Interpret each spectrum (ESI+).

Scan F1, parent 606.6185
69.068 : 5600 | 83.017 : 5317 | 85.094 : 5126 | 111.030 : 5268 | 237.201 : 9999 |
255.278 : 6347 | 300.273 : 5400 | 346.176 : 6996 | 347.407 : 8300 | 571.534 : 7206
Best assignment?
Tentative composition C40H80NO2+. Some main peaks are unassigned, so the spectrum may be mixed. Elutes at 41.5 min.

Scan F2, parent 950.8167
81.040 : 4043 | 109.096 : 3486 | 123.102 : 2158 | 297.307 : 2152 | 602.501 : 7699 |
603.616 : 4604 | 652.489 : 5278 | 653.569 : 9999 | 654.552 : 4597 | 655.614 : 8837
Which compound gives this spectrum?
Composition C61H108NO6+; not identified further. Elutes at 41.5 min.

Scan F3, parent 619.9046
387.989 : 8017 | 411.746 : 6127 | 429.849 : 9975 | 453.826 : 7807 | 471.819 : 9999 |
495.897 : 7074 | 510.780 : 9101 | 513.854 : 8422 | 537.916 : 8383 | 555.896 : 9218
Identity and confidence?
Likely inorganic or metal-containing ion. Elutes at 41.5 min.

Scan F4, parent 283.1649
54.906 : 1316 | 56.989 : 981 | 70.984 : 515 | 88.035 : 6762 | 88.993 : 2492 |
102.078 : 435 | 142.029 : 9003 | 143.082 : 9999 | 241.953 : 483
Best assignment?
Tentative composition C14H23N2O4+. A better scan would help confirm this. Elutes at 41.5 min.
Structure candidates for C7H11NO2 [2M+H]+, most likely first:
  1-morpholin-4-ylprop-2-en-1-one, C=CC(=O)N1CCOCC1: 24%
  other: 76%
Peak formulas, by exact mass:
  143.082 C6H11N2O2+

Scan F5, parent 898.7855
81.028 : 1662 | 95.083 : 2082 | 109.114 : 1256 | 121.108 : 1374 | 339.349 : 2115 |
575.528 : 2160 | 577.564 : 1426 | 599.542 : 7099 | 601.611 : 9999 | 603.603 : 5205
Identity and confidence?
Composition C57H104NO6+; not identified further. Elutes at 41.5 min.

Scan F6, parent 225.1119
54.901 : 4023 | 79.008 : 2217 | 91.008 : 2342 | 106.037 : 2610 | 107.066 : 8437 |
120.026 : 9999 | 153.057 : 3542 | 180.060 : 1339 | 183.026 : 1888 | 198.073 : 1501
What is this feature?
Composition C12H17O4+; not identified further. A better scan would help confirm this. Some main peaks are unassigned, so the spectrum may be mixed. Elutes at 41.5 min.

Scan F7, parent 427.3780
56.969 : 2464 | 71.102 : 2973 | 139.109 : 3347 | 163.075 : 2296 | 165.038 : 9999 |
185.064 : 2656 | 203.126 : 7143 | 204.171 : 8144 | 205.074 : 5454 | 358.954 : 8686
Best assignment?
Composition C26H51O4+; not identified further. A better scan would help confirm this. Some main peaks are unassigned, so the spectrum may be mixed. Elutes at 41.5 min.

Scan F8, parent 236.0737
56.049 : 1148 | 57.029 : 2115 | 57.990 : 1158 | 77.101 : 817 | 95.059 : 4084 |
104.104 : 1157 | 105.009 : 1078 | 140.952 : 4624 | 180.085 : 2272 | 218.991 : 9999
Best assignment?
Formula: undetermined. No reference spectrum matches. Elutes at 41.5 min.

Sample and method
Sample origin: Homo sapiens
Mass spectrometer: Orbitrap Eclipse
Method: MS/MS in quadrupole linear ion trap
Material: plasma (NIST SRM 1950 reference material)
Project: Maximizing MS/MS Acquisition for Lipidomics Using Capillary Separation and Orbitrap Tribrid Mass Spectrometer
